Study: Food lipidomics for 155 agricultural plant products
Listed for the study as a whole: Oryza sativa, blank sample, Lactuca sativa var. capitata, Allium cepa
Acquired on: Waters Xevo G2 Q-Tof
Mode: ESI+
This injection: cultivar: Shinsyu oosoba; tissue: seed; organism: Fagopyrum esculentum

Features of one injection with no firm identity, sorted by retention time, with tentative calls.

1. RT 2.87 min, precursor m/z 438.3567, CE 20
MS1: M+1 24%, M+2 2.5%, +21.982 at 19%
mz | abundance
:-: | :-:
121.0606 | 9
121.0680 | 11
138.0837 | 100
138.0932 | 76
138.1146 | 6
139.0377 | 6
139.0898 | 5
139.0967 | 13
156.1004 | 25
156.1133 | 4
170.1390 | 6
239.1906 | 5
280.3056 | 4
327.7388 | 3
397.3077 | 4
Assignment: Best ion formula, uncertain: C26H48NO4+. This scan alone may not settle the call. Much of the strong signal is not assigned to this ion.

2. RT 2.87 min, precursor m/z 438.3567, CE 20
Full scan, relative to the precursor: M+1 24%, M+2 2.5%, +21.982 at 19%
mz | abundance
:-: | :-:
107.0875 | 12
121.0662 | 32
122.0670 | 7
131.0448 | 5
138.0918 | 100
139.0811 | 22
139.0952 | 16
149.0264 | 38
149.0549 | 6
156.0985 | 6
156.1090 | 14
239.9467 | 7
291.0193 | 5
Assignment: Best ion formula, uncertain: C26H48NO4+.

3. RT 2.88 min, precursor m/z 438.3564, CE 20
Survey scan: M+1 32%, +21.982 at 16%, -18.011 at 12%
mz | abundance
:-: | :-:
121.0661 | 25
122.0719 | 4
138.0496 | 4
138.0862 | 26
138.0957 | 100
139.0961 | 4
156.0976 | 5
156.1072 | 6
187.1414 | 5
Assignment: Best ion formula, uncertain: C26H48NO4+. This scan alone may not settle the call. Much of the strong signal is not assigned to this ion.
